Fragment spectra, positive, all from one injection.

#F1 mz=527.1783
98.0584 ... 0.05 "C3H9NNaO+"
140.0318 ... 0.09 "C4H7NNaO3+"
140.0683 ... 0.08 "C5H11NNaO2+"
143.0706 ... 0.14 "C7H11O3+"
145.0625 ... 0.04
157.0865 ... 0.04 "C8H13O3+"
158.0941 ... 0.38 "C9H13NNa+"
160.0733 ... 0.13 "C8H11NNaO+"
182.0813 ... 0.50 "C9H12NO3+"
184.0757 ... 0.08 "C12H10NO+"
190.0475 ... 0.04 "C8H9NNaO3+"
199.1352 ... 0.04
200.1435 ... 0.05 "C14H18N+"
204.0633 ... 0.08 "C9H11NNaO3+"
226.1228 ... 0.13 "C15H16NO+"
266.1177 ... 0.06 "C17H16NO2+"
279.1494 ... 0.04
307.1434 ... 0.05
321.1597 ... 0.10 "C20H21N2O2+"
325.1539 ... 0.04 "C17H22N2NaO3+"
339.1702 ... 0.41 "C20H23N2O3+"
349.1544 ... 0.14
367.1653 ... 1.00 "C21H23N2O4+"
374.1237 ... 0.23 "C19H20NO7+"
386.1237 ... 0.69 "C20H20NO7+"
387.1315 ... 0.05 "C21H20N2NaO4+"
388.1385 ... 0.03
511.1735 ... 0.29
Interpretation: Tentative composition C28H28N2NaO7+. Another ion of the same compound would help confirm this. tR 10.9 min.

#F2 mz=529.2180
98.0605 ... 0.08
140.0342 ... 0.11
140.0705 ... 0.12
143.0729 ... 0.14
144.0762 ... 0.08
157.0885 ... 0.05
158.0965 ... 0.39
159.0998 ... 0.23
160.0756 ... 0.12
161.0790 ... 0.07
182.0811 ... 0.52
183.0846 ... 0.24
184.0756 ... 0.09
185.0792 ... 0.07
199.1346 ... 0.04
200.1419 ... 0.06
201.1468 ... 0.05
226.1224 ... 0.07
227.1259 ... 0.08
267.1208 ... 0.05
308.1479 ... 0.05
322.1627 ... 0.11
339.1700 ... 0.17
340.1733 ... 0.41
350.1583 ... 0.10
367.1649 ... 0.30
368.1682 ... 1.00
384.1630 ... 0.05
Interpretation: Precursor loses C6H10O5 to 367.1649. Fragments with one fitting formula: 160.0756 C10H10NO+, 158.0965 C11H12N+, 140.0705 C7H10NO2+, 140.0342 C6H6NO3+, 98.0605 C5H8NO+. tR 11.0 min.

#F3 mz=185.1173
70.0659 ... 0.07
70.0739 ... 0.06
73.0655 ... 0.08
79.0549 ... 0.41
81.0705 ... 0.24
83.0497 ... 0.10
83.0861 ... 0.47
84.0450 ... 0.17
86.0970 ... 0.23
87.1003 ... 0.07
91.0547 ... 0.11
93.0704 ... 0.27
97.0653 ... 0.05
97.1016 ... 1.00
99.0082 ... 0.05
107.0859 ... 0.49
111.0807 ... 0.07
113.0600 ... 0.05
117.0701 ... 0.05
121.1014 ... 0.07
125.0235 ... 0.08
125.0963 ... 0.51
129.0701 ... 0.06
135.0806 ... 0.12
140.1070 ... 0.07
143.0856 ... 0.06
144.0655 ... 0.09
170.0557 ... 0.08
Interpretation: Precursor loses C2H4O2 to 125.0963. Fragments with one fitting formula: 140.1070 C8H14NO+, 125.0963 C8H13O+, 121.1014 C9H13+, 113.0600 C6H9O2+, 111.0807 C7H11O+, 107.0859 C8H11+, 99.0082 C4H3O3+, 97.1016 C7H13+, 93.0704 C7H9+, 83.0861 C6H11+, 83.0497 C5H7O+, 81.0705 C6H9+, 79.0549 C6H7+. tR 11.0 min.

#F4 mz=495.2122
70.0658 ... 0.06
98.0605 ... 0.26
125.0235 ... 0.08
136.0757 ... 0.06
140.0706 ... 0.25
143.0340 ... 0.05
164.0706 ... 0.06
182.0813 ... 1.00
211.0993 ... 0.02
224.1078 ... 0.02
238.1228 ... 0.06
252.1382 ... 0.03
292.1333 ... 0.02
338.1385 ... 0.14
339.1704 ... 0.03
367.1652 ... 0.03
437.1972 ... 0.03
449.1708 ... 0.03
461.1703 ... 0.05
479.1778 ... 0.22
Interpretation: Formula candidates: C27H31N2O7+ (84% of fragment height). Fragments with one fitting formula: 143.0340 C6H7O4+, 140.0706 C7H10NO2+, 136.0757 C8H10NO+, 125.0235 C6H5O3+, 98.0605 C5H8NO+. tR 11.1 min.

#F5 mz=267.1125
81.0705 ... 0.03 "C6H9+"
83.0610 ... 0.06 "C4H7N2+"
91.0547 ... 0.03 "C7H7+"
99.0809 ... 0.03
107.0495 ... 0.02 "C7H7O+"
119.0493 ... 0.06 "C8H7O+"
121.0286 ... 0.07 "C7H5O2+"
121.0649 ... 0.04 "C8H9O+"
122.0319 ... 0.08
138.0788 ... 0.03
144.0569 ... 0.03 "C10H8O+•"
152.0944 ... 0.03
153.1022 ... 0.29
159.0804 ... 0.04 "C11H11O+"
165.0697 ... 0.04 "C13H9+"
177.0546 ... 0.04
194.0964 ... 0.05 "C14H12N+ (loss of C2H3NO2)"
203.0692 ... 0.03
207.0656 ... 0.04
219.0651 ... 0.04
222.0914 ... 0.12 "C15H12NO+ (loss of CH3NO)"
223.1456 ... 0.03
223.1803 ... 0.07
231.0651 ... 0.04
249.0756 ... 0.04
250.0861 ... 0.24 "C16H12NO2+ (loss of NH3)"
252.0894 ... 0.02
267.1125 ... 1.00 "C16H15N2O2+ precursor"
Interpretation: C16H15N2O2+; most likely C16H14N2O2 as [M+H]+. No structure assigned. tR 11.1 min.

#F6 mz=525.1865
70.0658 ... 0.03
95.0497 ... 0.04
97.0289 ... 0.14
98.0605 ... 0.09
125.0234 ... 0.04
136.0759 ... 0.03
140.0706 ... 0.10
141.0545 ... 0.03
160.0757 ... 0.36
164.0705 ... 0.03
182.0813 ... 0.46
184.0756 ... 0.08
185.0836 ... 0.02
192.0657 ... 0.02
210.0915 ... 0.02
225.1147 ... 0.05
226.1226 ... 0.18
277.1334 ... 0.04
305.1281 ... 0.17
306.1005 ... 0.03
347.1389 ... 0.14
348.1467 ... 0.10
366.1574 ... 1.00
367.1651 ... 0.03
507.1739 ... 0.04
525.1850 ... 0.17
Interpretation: Formula candidates: C27H29N2O9+ (86% of fragment height). The first would be C27H28N2O9 as [M+H]+. Under C27H29N2O9+: fragment formulas: 347.1389 C21H19N2O3+, 226.1226 C15H16NO+, 184.0756 C12H10NO+, 182.0813 C9H12NO3+, 160.0757 C10H10NO+, 140.0706 C7H10NO2+, 125.0234 C6H5O3+, 98.0605 C5H8NO+, 97.0289 C5H5O2+, 95.0497 C6H7O+. tR 11.1 min.

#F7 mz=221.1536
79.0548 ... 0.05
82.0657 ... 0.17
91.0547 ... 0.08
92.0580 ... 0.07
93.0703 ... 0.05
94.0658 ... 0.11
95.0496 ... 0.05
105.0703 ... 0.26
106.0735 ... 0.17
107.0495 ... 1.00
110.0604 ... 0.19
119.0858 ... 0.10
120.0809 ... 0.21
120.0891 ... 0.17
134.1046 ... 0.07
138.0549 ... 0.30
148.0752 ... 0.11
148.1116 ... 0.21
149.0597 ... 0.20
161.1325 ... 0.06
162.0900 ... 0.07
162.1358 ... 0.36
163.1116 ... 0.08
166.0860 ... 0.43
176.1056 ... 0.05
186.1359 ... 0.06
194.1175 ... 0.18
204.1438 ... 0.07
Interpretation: Fragments with one fitting formula: 163.1116 C11H15O+, 161.1325 C12H17+, 119.0858 C9H11+, 107.0495 C7H7O+, 105.0703 C8H9+, 91.0547 C7H7+. tR 11.1 min.

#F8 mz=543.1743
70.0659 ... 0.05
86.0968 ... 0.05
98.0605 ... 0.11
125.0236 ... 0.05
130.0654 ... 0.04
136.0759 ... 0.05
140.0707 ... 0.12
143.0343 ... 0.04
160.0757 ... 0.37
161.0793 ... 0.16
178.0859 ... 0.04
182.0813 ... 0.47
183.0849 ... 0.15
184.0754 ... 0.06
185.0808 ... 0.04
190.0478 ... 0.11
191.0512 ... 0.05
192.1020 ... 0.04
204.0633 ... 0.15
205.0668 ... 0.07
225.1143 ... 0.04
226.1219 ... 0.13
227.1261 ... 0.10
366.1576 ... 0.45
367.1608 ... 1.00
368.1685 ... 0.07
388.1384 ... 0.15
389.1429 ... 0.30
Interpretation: Fragments with one fitting formula: 160.0757 C10H10NO+, 140.0707 C7H10NO2+, 125.0236 C6H5O3+, 98.0605 C5H8NO+, 86.0968 C5H12N+. tR 11.1 min.

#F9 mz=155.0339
71.0498 ... 0.60 "C4H7O+ (loss of C3O3)"
72.9378 ... 0.04
81.0341 ... 0.77 "C5H5O+ (loss of C2H2O3)"
83.0133 ... 0.06 "C4H3O2+ (loss of C3H4O2)"
85.0653 ... 0.03
95.0495 ... 0.04
97.0652 ... 0.05
99.0445 ... 0.30 "C5H7O2+ (loss of C2O2)"
109.0287 ... 0.38 "C6H5O2+ (loss of CH2O2)"
111.0443 ... 0.05 "C6H7O2+ (loss of CO2)"
113.9639 ... 0.04
127.0391 ... 0.20 "C6H7O3+ (loss of CO)"
137.0233 ... 1.00 "C7H5O3+ (loss of H2O)"
155.0339 ... 0.17 "C7H7O4+ precursor"
Interpretation: Likely patulin, O=C1C=C2C(=CCOC2O)O1 or a close isomer (C7H6O4, [M+H]+). tR 11.2 min.
Ranked candidates for C7H6O4 [M+H]+: patulin, O=C1C=C2C(=CCOC2O)O1 (49%) | neopatulin, O=C1C=C2COC(O)C=C2O1 (6%) | something else (45%)

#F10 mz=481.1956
70.0658 ... 0.06 "C4H8N+"
81.0705 ... 0.06 "C6H9+"
83.0498 ... 0.04 "C5H7O+"
98.0605 ... 0.17 "C5H8NO+"
105.0705 ... 0.05 "C8H9+"
111.0444 ... 0.07 "C6H7O2+"
122.0603 ... 0.04 "C7H8NO+"
125.0236 ... 0.04 "C6H5O3+"
140.0706 ... 0.17 "C7H10NO2+"
143.0340 ... 0.06 "C6H7O4+"
160.0757 ... 0.36 "C10H10NO+"
164.0706 ... 0.05 "C9H10NO2+"
182.0812 ... 0.58 "C9H12NO3+"
184.0757 ... 0.15 "C12H10NO+"
186.0917 ... 0.04 "C12H12NO+"
196.1119 ... 0.06 "C14H14N+"
224.1076 ... 0.04 "C15H14NO+"
225.1156 ... 0.05
226.1225 ... 0.18 "C15H16NO+"
305.1283 ... 0.09 "C19H17N2O2+"
347.1388 ... 0.15 "C21H19N2O3+"
348.1468 ... 0.17 "C21H20N2O3+•"
353.1493 ... 0.10
366.1572 ... 0.58 "C21H22N2O4+•"
367.1653 ... 0.17 "C21H23N2O4+"
421.1742 ... 0.05
463.1858 ... 0.15
481.1966 ... 1.00 "C26H29N2O7+ precursor"
Interpretation: Tentative composition C26H29N2O7+. tR 11.2 min.

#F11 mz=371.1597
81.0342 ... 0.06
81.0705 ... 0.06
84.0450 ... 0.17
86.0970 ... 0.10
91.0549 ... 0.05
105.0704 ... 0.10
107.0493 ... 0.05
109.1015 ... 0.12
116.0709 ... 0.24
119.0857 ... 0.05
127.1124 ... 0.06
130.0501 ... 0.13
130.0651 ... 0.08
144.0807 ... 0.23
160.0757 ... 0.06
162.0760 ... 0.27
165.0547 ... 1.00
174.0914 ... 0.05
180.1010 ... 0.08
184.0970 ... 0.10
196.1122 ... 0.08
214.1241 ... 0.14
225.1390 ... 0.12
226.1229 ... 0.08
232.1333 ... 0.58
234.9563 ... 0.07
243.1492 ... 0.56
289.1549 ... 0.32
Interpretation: Formula candidates: C20H23N2O5+ (89% of fragment height). Fragments with one fitting formula: 174.0914 C11H12NO+, 160.0757 C10H10NO+, 144.0807 C10H10N+, 130.0651 C9H8N+, 130.0501 C5H8NO3+, 127.1124 C8H15O+, 116.0709 C5H10NO2+, 109.1015 C8H13+, 107.0493 C7H7O+, 105.0704 C8H9+, 86.0970 C5H12N+, 84.0450 C4H6NO+, 81.0705 C6H9+. Commonly read as 84.0450 (glutamate or glutamine fragment), though other structures fit. tR 11.2 min.

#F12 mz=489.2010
70.0658 ... 0.03 "C4H8N+"
98.0605 ... 0.11 "C5H8NO+"
123.0442 ... 0.15 "C7H7O2+"
125.0234 ... 0.04 "C6H5O3+"
136.0758 ... 0.03 "C8H10NO+"
140.0705 ... 0.11 "C7H10NO2+"
143.0340 ... 0.02 "C6H7O4+"
148.0757 ... 0.04 "C9H10NO+"
160.0757 ... 0.11 "C10H10NO+"
164.0708 ... 0.03 "C9H10NO2+"
182.0813 ... 0.23 "C9H12NO3+"
184.0758 ... 0.03 "C12H10NO+"
192.0658 ... 0.02 "C10H10NO3+"
226.1227 ... 0.06 "C15H16NO+"
238.1230 ... 0.03 "C16H16NO+"
266.1175 ... 0.03 "C17H16NO2+"
282.1125 ... 0.14 "C17H16NO3+"
307.1438 ... 0.06
346.1311 ... 0.03
348.1528 ... 0.11
349.1548 ... 0.04
350.1393 ... 0.02 "C21H20NO4+"
353.1494 ... 0.04 "C20H21N2O4+"
364.1416 ... 0.49 "C21H20N2O4+•"
366.1566 ... 0.03
367.1653 ... 0.05 "C21H23N2O4+"
471.1926 ... 0.04 "C28H27N2O5+ (loss of H2O)"
489.2023 ... 1.00 "C28H29N2O6+ precursor"
Interpretation: C28H29N2O6+; most likely C28H28N2O6 as [M+H]+. No structure assigned. tR 11.2 min.

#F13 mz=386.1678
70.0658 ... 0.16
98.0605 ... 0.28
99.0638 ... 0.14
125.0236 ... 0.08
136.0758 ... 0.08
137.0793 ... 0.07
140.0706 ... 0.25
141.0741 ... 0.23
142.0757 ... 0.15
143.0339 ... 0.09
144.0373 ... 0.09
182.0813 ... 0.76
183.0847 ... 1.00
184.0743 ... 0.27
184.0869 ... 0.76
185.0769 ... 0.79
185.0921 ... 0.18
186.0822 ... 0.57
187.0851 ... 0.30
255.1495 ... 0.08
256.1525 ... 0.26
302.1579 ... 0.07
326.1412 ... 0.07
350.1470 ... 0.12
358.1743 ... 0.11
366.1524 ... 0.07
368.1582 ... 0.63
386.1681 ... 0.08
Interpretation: Precursor loses H2O to 368.1582, CO to 358.1743, 2 H2O to 350.1470. Fragments with one fitting formula: 143.0339 C6H7O4+, 140.0706 C7H10NO2+, 136.0758 C8H10NO+, 125.0236 C6H5O3+, 98.0605 C5H8NO+. tR 11.3 min.

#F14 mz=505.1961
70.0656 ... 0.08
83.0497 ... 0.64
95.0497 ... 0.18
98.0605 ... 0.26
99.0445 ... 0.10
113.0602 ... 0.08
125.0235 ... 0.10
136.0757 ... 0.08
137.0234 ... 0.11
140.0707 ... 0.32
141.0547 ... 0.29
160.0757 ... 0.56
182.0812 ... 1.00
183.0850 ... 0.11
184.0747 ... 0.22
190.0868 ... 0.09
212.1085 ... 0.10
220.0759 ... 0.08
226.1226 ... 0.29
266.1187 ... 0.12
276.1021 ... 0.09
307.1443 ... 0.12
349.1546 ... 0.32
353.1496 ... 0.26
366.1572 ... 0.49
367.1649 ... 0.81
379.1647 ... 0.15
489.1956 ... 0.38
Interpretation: Fragments with one fitting formula: 160.0757 C10H10NO+, 141.0547 C7H9O3+, 140.0707 C7H10NO2+, 136.0757 C8H10NO+, 125.0235 C6H5O3+, 113.0602 C6H9O2+, 99.0445 C5H7O2+, 98.0605 C5H8NO+, 95.0497 C6H7O+, 83.0497 C5H7O+, 70.0656 C4H8N+. tR 11.6 min.

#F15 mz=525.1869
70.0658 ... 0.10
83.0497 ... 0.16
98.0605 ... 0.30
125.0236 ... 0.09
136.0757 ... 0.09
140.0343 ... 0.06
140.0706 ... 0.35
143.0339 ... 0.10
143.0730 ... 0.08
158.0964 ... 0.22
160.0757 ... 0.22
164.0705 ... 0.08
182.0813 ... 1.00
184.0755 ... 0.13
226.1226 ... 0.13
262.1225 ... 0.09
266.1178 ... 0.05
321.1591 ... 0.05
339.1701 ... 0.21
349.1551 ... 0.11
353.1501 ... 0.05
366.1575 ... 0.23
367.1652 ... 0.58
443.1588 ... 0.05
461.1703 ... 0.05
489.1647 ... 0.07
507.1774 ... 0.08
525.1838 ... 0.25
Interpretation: Formula candidates: C27H29N2O9+ (92% of fragment height). The first would be C27H28N2O9 as [M+H]+. Under C27H29N2O9+: fragments: 507.1774 C27H27N2O8+, 367.1652 C21H23N2O4+, 353.1501 C20H21N2O4+, 349.1551 C21H21N2O3+, 339.1701 C20H23N2O3+, 266.1178 C17H16NO2+, 262.1225 C18H16NO+, 226.1226 C15H16NO+, 184.0755 C12H10NO+, 182.0813 C9H12NO3+, 164.0705 C9H10NO2+, 160.0757 C10H10NO+, 158.0964 C11H12N+, 143.0339 C6H7O4+, 140.0706 C7H10NO2+, 140.0343 C6H6NO3+, 136.0757 C8H10NO+, 125.0236 C6H5O3+, 98.0605 C5H8NO+, 83.0497 C5H7O+, 70.0658 C4H8N+. Precursor loses C6H8O6 to 349.1551. tR 11.6 min.

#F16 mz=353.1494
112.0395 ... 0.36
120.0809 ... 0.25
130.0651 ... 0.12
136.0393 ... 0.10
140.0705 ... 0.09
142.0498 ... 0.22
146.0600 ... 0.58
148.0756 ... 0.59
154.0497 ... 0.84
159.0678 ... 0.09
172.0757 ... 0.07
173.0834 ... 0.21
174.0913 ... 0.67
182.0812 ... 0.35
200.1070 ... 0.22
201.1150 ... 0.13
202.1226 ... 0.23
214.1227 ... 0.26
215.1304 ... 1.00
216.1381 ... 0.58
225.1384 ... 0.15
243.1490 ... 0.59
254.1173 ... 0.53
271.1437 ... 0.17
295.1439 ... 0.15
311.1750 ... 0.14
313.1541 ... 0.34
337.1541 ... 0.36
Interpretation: Probably not a sample metabolite as such: calcium adduct ion, CaC14H25N4O4+. tR 11.7 min.

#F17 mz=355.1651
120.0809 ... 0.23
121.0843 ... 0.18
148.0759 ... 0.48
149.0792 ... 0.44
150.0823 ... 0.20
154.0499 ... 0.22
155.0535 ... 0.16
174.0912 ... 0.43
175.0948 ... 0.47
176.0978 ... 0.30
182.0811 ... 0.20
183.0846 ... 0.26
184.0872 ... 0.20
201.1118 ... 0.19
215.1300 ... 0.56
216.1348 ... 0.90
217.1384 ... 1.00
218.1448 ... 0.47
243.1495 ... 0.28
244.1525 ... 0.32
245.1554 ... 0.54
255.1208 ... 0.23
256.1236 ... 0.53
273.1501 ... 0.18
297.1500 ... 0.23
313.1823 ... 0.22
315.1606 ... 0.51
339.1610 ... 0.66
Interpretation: Tentative composition C20H23N2O4+. This spectrum alone may not be enough to confirm it. tR 11.7 min.

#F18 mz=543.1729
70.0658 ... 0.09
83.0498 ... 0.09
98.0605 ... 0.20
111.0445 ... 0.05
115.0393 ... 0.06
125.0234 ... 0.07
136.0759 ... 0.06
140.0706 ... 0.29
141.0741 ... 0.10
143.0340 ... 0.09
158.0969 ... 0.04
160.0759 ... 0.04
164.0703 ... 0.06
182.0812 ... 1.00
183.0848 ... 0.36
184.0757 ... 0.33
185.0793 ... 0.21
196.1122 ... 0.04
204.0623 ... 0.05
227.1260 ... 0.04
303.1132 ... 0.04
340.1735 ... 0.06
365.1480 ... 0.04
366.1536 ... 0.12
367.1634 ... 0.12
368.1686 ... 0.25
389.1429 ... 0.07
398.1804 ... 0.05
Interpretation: Fragments with one fitting formula: 143.0340 C6H7O4+, 140.0706 C7H10NO2+, 136.0759 C8H10NO+, 125.0234 C6H5O3+, 115.0393 C5H7O3+, 111.0445 C6H7O2+, 98.0605 C5H8NO+, 83.0498 C5H7O+, 70.0658 C4H8N+. tR 11.7 min.

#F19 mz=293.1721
81.0705 ... 0.01 "C6H9+"
93.0705 ... 0.01
95.0862 ... 0.01
105.0704 ... 0.01
149.0963 ... 0.01
153.0886 ... 0.15 "C7H14NaO2+"
163.0729 ... 0.16 "C8H12NaO2+"
233.0812 ... 0.01
293.1722 ... 1.00 "C15H26NaO4+ precursor"
Interpretation: C15H26NaO4+; most likely C15H26O4 as [M+Na]+. No structure assigned. A better scan would help confirm this. tR 11.8 min.

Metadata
Source given for the study: Streptomyces
Acquired on: Q Exactive
Extract: methanol
Genotype: wild type
Dataset: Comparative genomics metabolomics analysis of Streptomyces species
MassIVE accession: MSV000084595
